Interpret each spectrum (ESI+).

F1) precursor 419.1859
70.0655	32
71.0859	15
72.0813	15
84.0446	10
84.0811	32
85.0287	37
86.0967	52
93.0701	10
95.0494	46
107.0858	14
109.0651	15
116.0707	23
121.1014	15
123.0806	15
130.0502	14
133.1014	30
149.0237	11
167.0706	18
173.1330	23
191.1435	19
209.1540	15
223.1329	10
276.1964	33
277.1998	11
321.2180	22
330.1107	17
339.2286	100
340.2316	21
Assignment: Losses from the precursor: SO3 to 339.2286. Fragments with one fitting formula: 173.1330 C13H17+, 167.0706 C9H11O3+, 133.1014 C10H13+, 130.0502 C5H8NO3+, 123.0806 C8H11O+, 121.1014 C9H13+, 116.0707 C5H10NO2+, 109.0651 C7H9O+, 107.0858 C8H11+, 95.0494 C6H7O+, 93.0701 C7H9+, 86.0967 C5H12N+, 85.0287 C4H5O2+, 84.0811 C5H10N+, 84.0446 C4H6NO+, 72.0813 C4H10N+, 71.0859 C5H11+, 70.0655 C4H8N+. Possible markers: 86.0967 (leucine or isoleucine immonium), 84.0811 (lysine or pipecolate immonium), 70.0655 (proline immonium). Tentative formulas, best first: C18H31N2O7S+ 0.10. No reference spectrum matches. It comes off at 138 s.

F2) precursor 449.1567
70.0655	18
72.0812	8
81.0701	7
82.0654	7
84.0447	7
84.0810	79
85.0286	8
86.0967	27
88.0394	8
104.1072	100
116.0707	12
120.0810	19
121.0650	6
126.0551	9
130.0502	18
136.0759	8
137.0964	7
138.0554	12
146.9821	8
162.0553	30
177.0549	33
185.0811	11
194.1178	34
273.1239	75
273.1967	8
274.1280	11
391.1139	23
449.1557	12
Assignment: Losses from the precursor: C6H8O6 to 273.1239. Fragments with one fitting formula: 138.0554 C7H8NO2+, 137.0964 C9H13O+, 136.0759 C8H10NO+, 130.0502 C5H8NO3+, 126.0551 C6H8NO2+, 121.0650 C8H9O+, 120.0810 C8H10N+, 116.0707 C5H10NO2+, 104.1072 C5H14NO+, 88.0394 C3H6NO2+, 86.0967 C5H12N+, 85.0286 C4H5O2+, 84.0810 C5H10N+, 84.0447 C4H6NO+, 82.0654 C5H8N+, 81.0701 C6H9+, 72.0812 C4H10N+, 70.0655 C4H8N+. Possible markers: 120.0810 (phenylalanine immonium), 104.1072 (choline), 86.0967 (leucine or isoleucine immonium). Tentative formulas, best first: C21H25N2O9+ 0.37. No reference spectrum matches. It comes off at 146 s.

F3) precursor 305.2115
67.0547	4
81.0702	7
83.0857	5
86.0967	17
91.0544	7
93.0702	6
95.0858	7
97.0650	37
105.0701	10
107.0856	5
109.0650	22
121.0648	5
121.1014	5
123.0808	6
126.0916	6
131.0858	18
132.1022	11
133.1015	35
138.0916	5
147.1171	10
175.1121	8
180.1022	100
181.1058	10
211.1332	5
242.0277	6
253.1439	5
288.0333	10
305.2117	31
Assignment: Fragments with one fitting formula: 147.1171 C11H15+, 133.1015 C10H13+, 131.0858 C10H11+, 126.0916 C7H12NO+, 123.0808 C8H11O+, 121.1014 C9H13+, 121.0648 C8H9O+, 109.0650 C7H9O+, 107.0856 C8H11+, 105.0701 C8H9+, 97.0650 C6H9O+, 95.0858 C7H11+, 93.0702 C7H9+, 91.0544 C7H7+, 86.0967 C5H12N+, 83.0857 C6H11+, 81.0702 C6H9+. Possible markers: 86.0967 (leucine or isoleucine immonium). No formula scored well. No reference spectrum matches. It comes off at 174 s.

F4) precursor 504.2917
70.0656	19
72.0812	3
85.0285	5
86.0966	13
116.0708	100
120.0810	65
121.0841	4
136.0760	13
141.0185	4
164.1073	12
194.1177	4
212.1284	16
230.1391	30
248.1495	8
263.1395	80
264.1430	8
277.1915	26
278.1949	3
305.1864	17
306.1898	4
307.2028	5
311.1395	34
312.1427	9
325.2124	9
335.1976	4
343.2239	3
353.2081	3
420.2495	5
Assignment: Likely formula C23H41N3O9 ([M+H]+, ion C23H42N3O9+). Likely class: Carboxylic acids and derivatives. This scan alone may not settle the call. It comes off at 133 s.
Fragment ions: 420.2495 C22H34N3O5+ loss of CH8O4 | 325.2124 C17H29N2O4+ loss of C6H13NO5 | 307.2028 C17H27N2O3+ loss of C6H15NO6 | 277.1915 C16H25N2O2+ | 263.1395 C14H19N2O3+ | 248.1495 C11H22NO5+ | 230.1391 C11H20NO4+ | 212.1284 C11H18NO3+ | 194.1177 C11H16NO2+ | 164.1073 C10H14NO+ | 136.0760 C8H10NO+ | 120.0810 C8H10N+ | 116.0708 C5H10NO2+ | 86.0966 C5H12N+ | 85.0285 C4H5O2+ | 70.0656 C4H8N+

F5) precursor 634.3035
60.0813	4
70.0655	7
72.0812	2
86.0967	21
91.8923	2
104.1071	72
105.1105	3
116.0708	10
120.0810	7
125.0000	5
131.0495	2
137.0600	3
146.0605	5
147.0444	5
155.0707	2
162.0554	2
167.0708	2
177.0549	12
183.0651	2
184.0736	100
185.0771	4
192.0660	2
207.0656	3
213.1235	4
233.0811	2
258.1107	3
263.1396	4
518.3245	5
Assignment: Fragments with one fitting formula: 120.0810 C8H10N+, 116.0708 C5H10NO2+, 104.1071 C5H14NO+, 86.0967 C5H12N+, 70.0655 C4H8N+. Possible markers: 104.1071 (choline). No formula scored well. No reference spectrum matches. It comes off at 172 s.

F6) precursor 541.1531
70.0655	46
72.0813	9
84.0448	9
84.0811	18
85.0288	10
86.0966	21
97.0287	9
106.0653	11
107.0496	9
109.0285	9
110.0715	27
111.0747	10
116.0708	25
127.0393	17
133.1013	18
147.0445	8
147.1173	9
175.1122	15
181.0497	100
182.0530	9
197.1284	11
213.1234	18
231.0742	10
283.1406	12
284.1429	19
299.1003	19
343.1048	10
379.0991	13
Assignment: Losses from the precursor: C6H10O5 to 379.0991. Fragments with one fitting formula: 147.1173 C11H15+, 133.1013 C10H13+, 127.0393 C6H7O3+, 116.0708 C5H10NO2+, 110.0715 C5H8N3+, 109.0285 C6H5O2+, 107.0496 C7H7O+, 106.0653 C7H8N+, 97.0287 C5H5O2+, 86.0966 C5H12N+, 85.0288 C4H5O2+, 84.0811 C5H10N+, 84.0448 C4H6NO+, 72.0813 C4H10N+, 70.0655 C4H8N+. Possible markers: 110.0715 (histidine immonium), 86.0966 (leucine or isoleucine immonium), 84.0811 (lysine or pipecolate immonium). No formula scored well. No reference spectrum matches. It comes off at 125 s.

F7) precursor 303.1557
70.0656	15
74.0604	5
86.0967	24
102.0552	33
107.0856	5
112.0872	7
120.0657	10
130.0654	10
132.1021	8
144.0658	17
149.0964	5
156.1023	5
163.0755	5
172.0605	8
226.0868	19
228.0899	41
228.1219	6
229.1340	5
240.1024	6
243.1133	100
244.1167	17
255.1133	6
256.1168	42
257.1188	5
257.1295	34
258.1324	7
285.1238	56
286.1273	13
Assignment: Ion formula probably C13H23N2O6+. This spectrum alone may not be enough to confirm it. It comes off at 153 s.

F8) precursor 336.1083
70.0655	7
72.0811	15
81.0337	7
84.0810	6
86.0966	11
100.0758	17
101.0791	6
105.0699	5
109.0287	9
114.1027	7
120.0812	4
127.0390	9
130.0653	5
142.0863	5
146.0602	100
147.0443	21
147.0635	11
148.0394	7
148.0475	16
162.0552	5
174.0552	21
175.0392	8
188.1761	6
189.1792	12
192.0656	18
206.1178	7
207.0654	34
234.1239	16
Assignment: Likely formula C16H17NO7 ([M+H]+, ion C16H18NO7+). It comes off at 121 s.
Fragment ions: 207.0654 C11H11O4+ loss of C5H7NO3 | 206.1178 C12H16NO2+ loss of C4H2O5 | 192.0656 C10H10NO3+ loss of C6H8O4 | 175.0392 C10H7O3+ loss of C6H11NO4 | 174.0552 C10H8NO2+ loss of C6H10O5 | 162.0552 C9H8NO2+ loss of C7H10O5 | 148.0394 C8H6NO2+ loss of C8H12O5 | 147.0443 C9H7O2+ loss of C7H11NO5 | 146.0602 C9H8NO+ loss of C7H10O6 | 142.0863 C7H12NO2+ loss of C9H6O5 | 130.0653 C9H8N+ | 127.0390 C6H7O3+ | 120.0812 C8H10N+ | 109.0287 C6H5O2+ | 105.0699 C8H9+ | 100.0758 C5H10NO+ | 86.0966 C5H12N+ | 84.0810 C5H10N+ | 81.0337 C5H5O+ | 72.0811 C4H10N+ | 70.0655 C4H8N+

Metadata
Source: Mus musculus
Acquired on: Q Exactive
Preparation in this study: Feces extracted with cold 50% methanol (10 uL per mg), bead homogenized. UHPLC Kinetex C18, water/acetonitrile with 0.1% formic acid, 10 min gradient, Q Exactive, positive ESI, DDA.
Material: feces
Method: C18 positive mode DDA Q Exactive
Data set: Maternal Infant Mouse Antibiotics
Keywords: antibiotics, milk
